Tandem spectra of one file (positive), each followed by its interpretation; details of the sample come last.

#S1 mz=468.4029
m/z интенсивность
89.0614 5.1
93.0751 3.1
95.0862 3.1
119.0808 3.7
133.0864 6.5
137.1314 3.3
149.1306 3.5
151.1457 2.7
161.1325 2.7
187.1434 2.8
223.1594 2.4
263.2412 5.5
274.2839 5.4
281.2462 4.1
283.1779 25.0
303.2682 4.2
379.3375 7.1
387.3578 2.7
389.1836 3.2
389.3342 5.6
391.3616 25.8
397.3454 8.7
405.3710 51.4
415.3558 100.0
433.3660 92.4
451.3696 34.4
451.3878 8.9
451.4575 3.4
Neutral losses: H2O + NH3 to 433.3660. Formula candidates: C28H54NO4+, score 0.73. If right, neutral C28H53NO4, [M+H]+. If C28H54NO4+: fragment formulas: 433.3660 C28H49O3+, 415.3558 C28H47O2+, 405.3710 C27H49O2+, 397.3454 C28H45O+, 379.3375 C28H43+, 281.2462 C18H33O2+. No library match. It comes off at 148 s.

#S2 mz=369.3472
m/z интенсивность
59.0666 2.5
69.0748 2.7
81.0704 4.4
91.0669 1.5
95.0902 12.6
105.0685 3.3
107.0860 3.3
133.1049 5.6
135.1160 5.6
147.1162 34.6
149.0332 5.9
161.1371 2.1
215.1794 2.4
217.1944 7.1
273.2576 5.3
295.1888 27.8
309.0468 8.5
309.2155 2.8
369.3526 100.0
Fragments with one fitting formula: 107.0860 C8H11+, 81.0704 C6H9+. No formula scored well. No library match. It comes off at 178 s.

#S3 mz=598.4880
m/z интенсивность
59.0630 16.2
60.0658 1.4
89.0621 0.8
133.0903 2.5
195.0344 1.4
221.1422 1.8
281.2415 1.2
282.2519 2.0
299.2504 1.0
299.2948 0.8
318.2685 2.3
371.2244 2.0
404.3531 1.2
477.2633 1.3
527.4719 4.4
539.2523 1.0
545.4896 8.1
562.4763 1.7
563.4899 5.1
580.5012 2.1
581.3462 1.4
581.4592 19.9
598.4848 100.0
[M+NH4]+ of C31H64O9; a weak lead is CCCCCCCCCCCCCCCOCCOCCOCCOCCOCCOCCOCCOCCO or something close to it. It comes off at 179 s.

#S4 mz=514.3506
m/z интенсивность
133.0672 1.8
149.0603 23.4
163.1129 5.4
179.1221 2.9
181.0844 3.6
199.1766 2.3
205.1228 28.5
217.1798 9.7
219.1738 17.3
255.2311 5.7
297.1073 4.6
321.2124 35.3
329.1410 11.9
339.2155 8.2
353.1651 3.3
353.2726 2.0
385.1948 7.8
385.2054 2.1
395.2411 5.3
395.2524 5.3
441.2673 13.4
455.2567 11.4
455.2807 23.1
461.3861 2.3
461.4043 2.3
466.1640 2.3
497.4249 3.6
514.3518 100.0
Neutral losses: C3H9N to 455.2807. Fragments with one fitting formula: 163.1129 C11H15O+. No formula scored well. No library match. It comes off at 181 s.

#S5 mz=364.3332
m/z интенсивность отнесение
57.0729 4.3
83.0874 2.2
95.0844 3.5
110.0995 2.0
170.1216 5.0
254.2581 15.9
255.2578 20.4
273.2674 4.0
285.2889 2.4
323.2236 51.5
327.2775 3.5
327.3004 2.6
329.2954 100.0
341.2335 15.0
347.3100 57.8 C20H44O2P+ (loss of NH3)
364.3342 16.3 C20H47NO2P+ (precursor)
Ion formula probably C20H47NO2P+. This ion alone may not settle the call. Estimated probability 0.73. It comes off at 198 s.

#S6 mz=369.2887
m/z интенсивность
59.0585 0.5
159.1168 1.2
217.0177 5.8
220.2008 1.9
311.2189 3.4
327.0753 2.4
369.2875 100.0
Ion formula probably C20H43NaO2P+. This ion alone may not settle the call. It comes off at 201 s.

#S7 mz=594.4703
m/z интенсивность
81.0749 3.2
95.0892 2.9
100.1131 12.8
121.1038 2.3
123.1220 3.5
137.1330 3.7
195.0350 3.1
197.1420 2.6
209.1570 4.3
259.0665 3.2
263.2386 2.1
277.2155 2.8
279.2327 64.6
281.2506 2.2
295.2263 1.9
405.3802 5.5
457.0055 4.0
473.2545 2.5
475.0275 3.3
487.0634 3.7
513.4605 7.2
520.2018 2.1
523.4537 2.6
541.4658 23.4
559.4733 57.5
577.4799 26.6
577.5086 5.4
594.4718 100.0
Fragments with one fitting formula: 137.1330 C10H17+, 100.1131 C6H14N+. No formula scored well. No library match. It comes off at 239 s.

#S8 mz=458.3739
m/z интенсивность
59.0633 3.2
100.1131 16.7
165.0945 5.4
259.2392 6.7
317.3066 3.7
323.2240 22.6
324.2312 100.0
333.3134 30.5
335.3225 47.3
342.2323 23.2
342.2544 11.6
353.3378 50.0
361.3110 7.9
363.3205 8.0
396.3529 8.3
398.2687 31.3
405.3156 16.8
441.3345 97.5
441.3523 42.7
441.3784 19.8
Ion formula probably C26H50NO5+. The selected precursor is its M+2 isotope peak. It comes off at 248 s.

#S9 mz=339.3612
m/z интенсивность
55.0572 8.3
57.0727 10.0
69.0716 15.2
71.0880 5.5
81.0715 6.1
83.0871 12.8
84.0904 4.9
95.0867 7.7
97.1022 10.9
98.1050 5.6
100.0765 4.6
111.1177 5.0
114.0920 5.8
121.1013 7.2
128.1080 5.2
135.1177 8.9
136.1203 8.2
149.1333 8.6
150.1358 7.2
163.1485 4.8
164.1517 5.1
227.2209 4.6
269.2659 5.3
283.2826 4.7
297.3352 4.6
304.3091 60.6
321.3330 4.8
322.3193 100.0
Fragments with one fitting formula: 135.1177 C10H15+, 128.1080 C7H14NO+, 121.1013 C9H13+, 97.1022 C7H13+, 95.0867 C7H11+. No formula scored well. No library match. It comes off at 278 s.

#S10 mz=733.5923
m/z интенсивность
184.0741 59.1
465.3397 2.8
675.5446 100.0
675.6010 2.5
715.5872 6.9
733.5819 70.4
Formula candidates: C40H81N2O9+, score 0.15. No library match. It comes off at 316 s.

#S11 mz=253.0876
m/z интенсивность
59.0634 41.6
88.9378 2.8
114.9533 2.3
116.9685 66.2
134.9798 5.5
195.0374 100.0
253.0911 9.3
Ion formula probably C16H13O3+. May be an in-source fragment. Some main peaks are unassigned, so the spectrum may be mixed. It comes off at 336 s.

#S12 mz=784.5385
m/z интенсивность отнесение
86.0982 3.7
125.0007 7.6 C2H6O4P+
184.0741 100.0 C5H15NO4P+
496.3408 4.4 C24H51NO7P+
601.5197 2.2
782.0657 16.0
Ion formula probably C43H79NO9P+. It comes off at 400 s.

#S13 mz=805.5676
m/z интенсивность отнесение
184.0735 7.2 C5H15NO4P+
185.0784 1.7
443.2610 0.9
447.2817 0.5 C18H44N2O8P+
502.3301 10.9 C26H49NO6P+
504.3329 0.5
506.3607 8.6 C26H53NO6P+
507.3593 0.6 C25H52N2O6P+
603.5302 3.6
622.5354 0.7 C38H73NO3P+ (loss of C4H9NO7)
663.4388 4.5 C33H64N2O9P+ (loss of C9H18O)
664.2686 1.7
665.4537 1.1 C33H66N2O9P+ (loss of C9H16O)
668.3004 0.6
746.5453 1.3
765.4651 1.4
765.4946 0.8
782.5697 1.8
783.5844 2.1
786.6028 6.2
787.5981 1.3
788.5915 1.2
789.6104 0.9
802.9789 0.6
805.5694 100.0 C42H82N2O10P+ (precursor)
Ion formula probably C42H82N2O10P+. This ion alone may not settle the call. Estimated probability 0.52. It comes off at 421 s.

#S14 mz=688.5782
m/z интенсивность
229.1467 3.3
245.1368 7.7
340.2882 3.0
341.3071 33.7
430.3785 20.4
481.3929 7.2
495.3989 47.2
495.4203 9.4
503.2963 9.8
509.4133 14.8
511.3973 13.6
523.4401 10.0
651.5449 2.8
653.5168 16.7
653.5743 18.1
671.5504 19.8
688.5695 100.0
Ion formula probably C43H76NO5+. The selected precursor is its M+2 isotope peak. It comes off at 466 s.

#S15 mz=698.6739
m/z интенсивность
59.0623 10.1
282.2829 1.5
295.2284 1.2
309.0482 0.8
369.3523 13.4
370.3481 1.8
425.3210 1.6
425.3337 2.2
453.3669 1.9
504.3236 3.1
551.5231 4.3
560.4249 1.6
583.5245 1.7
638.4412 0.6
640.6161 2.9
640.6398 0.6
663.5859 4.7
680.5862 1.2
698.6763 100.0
Ion formula probably C47H88NO2+. This scan alone may not settle the call. It comes off at 498 s.

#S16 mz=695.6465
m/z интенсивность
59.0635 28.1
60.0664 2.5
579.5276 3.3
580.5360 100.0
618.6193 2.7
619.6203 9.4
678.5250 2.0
Formula candidates: C46H83N2O2+, score 0.16. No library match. It comes off at 526 s.

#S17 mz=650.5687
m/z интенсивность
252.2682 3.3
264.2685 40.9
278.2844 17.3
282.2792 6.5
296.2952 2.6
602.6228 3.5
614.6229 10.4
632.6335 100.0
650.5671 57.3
Ion formula probably C38H77NNaO5+. This ion alone may not settle the call. It comes off at 533 s.

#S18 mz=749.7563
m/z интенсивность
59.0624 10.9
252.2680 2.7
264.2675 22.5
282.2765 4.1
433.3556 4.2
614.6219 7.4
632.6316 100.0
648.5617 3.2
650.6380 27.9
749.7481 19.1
Formula candidates: C53H97O+, score 0.09. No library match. It comes off at 541 s.

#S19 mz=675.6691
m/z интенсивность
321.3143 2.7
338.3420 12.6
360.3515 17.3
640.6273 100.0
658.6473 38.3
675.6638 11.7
Neutral losses: NH3 to 658.6473. Formula candidates: C44H87N2O2+, score 0.34. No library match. It comes off at 589 s.

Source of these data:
Sample origin: Homo sapiens
Clinical group: bipolar disorder (type I)
Material: fasted plasma
Method: positive mode QTOF
Title: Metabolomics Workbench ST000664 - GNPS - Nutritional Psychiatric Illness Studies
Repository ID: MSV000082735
